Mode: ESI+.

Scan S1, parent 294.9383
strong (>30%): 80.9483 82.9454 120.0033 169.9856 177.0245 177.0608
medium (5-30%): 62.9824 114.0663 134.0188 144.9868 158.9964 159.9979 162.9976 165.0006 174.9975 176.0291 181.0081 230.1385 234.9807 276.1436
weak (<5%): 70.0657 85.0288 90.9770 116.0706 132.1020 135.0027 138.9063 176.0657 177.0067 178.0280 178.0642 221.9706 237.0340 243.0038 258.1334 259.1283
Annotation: Reads as inorganic or metal-containing ion. This scan alone may not settle the call. It comes off at 0.2 min.

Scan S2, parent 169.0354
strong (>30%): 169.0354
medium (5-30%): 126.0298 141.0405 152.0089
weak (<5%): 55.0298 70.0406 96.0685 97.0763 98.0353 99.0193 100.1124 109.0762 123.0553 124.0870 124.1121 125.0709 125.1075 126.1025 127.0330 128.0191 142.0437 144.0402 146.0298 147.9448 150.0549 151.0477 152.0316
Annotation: [M+H]+ of C5H4N4O3, probably Uric acid, O=c1[nH]c(=O)c2[nH]c(O)nc2[nH]1. Likely class: Imidazopyrimidines. It comes off at 0.3 min.
Ranked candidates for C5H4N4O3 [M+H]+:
- Uric acid, O=c1[nH]c(=O)c2[nH]c(O)nc2[nH]1, p=0.85
- 2,4-dihydro-1H-pyrazolo[4,3-d]pyrimidine-3,5,7-trione, O=c1[nH]c(=O)c2[nH][nH]c(=O)c2[nH]1, p=0.04
- not listed, p=0.11
Peak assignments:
- 55.0298 C2H3N2+ (C3H2N2O3 lost)
- 98.0353 C3H4N3O+ (C2HNO2 lost)
- 99.0193 C3H3N2O2+ (C2H2N2O lost)
- 126.0298 C4H4N3O2+ (HNCO lost)
- 141.0405 C4H5N4O2+ (CO lost)
- 169.0354 C5H5N4O3+ (precursor)

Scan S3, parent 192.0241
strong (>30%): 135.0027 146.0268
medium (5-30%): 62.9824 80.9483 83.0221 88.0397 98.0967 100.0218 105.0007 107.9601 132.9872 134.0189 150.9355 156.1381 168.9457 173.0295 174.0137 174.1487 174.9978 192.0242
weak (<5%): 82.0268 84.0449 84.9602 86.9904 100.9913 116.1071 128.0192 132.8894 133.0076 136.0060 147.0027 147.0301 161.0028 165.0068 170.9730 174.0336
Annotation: Ranked ion formulas (unconfirmed): C6H11NO2PS+ (53% of fragment height). Neutral losses: NH3 to 174.9978, H2O to 174.0137, C5H7NO3 to 62.9824. It comes off at 0.3 min.

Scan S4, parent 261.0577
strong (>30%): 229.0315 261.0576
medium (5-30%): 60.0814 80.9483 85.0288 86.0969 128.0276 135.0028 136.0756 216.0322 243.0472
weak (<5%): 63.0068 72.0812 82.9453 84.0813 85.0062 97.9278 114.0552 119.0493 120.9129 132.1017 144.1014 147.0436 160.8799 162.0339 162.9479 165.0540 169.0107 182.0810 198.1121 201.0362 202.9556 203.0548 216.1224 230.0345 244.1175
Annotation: Neutral losses: H2O to 243.0472, CH4O to 229.0315. Small ions: 85.0288 C4H5O2+. It comes off at 0.3 min.

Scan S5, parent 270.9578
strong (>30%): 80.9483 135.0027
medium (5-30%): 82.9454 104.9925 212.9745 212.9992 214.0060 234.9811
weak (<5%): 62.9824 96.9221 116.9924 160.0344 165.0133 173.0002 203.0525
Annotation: Reads as inorganic or metal-containing ion. This scan alone may not settle the call. It comes off at 0.3 min.

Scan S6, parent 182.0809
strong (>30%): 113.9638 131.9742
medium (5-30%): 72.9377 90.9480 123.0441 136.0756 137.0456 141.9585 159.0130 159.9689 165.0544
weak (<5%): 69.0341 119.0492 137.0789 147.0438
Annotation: The ion is C9H12NO3+. Much of the strong signal is not assigned to this ion. It comes off at 0.3 min.

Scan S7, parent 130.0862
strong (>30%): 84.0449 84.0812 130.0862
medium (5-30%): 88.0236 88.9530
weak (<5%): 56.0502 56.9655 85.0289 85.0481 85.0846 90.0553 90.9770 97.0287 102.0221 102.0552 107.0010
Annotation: Tentatively Pipecolic acid, O=C(O)C1CCCCN1 (C6H11NO2, [M+H]+). Likely class: Carboxylic acids and derivatives. It comes off at 0.2 min.
Ranked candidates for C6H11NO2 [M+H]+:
- Pipecolic acid, O=C(O)C1CCCCN1, p=0.68
- not listed, p=0.32
Peak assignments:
- 84.0449 C4H6NO+ (C2H6O lost)
- 84.0812 C5H10N+ (CH2O2 lost)
- 85.0289 C4H5O2+ (C2H7N lost)
- 130.0862 C6H12NO2+ (precursor)

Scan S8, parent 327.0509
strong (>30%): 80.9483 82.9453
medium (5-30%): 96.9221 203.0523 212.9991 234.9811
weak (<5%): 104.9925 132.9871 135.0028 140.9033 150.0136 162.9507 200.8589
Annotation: Reads as inorganic or metal-containing ion. It comes off at 0.2 min.

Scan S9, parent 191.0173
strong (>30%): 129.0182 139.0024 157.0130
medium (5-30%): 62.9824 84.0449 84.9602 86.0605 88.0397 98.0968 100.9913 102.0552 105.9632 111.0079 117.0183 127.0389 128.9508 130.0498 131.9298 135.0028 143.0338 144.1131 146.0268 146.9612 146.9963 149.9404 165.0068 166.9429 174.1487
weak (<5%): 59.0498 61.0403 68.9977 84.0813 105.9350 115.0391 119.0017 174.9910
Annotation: Reads as inorganic or metal-containing ion. This scan alone may not settle the call. It comes off at 0.3 min.

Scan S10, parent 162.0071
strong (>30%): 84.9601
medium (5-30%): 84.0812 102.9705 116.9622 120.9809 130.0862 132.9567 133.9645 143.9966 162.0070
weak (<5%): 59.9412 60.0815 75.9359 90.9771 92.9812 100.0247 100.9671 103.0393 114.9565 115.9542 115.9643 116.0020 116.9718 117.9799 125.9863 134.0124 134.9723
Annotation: Reads as inorganic or metal-containing ion. It comes off at 0.2 min.

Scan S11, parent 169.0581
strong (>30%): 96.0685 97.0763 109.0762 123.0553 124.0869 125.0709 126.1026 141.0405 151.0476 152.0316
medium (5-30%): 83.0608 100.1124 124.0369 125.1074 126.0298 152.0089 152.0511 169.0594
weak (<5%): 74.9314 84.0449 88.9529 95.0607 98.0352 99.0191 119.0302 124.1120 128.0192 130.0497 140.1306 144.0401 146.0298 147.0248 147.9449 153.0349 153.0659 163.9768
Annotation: Best structure, with high confidence: Glutamine, NC(=O)CCC(N)C(=O)O (C5H10N2O3, [M+Na]+). It comes off at 0.3 min.

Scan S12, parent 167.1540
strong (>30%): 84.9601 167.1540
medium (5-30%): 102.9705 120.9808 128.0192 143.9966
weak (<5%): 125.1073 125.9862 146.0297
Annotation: Tentative composition C10H19N2+. This spectrum alone may not be enough to confirm it. Much of the strong signal is not assigned to this ion. It comes off at 0.1 min.

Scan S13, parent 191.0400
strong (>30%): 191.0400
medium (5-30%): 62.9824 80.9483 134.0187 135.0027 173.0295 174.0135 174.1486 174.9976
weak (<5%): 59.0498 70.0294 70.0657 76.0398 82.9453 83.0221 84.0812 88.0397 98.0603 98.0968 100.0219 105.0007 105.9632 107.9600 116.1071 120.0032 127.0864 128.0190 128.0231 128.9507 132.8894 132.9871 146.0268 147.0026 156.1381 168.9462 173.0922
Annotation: Neutral losses: NH3 to 174.0135, H2O to 173.0295. It comes off at 0.3 min.

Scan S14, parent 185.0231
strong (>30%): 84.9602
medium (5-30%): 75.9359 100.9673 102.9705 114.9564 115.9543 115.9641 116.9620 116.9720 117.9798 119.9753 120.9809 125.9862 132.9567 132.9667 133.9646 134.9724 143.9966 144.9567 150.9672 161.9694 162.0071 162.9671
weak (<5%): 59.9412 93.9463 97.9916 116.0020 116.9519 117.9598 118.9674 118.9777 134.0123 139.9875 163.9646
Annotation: Reads as inorganic or metal-containing ion. It comes off at 0.2 min.

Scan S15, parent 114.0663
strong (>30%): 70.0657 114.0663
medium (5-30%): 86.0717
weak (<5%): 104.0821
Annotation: The ion is C4H8N3O+. It comes off at 0.3 min.

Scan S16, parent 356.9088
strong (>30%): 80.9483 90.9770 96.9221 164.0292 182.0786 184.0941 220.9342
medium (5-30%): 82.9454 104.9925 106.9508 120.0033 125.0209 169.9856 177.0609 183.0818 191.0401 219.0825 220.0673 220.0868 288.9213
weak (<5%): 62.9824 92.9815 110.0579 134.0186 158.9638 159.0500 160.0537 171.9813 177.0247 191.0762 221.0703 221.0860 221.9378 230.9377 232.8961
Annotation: Reads as inorganic or metal-containing ion. This scan alone may not settle the call. It comes off at 0.2 min.

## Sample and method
Sample origin: Homo sapiens
Mass spectrometer: Q Exactive
Sample metadata: material: blood plasma
Dataset: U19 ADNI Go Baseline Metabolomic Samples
Keywords: plasma
Repository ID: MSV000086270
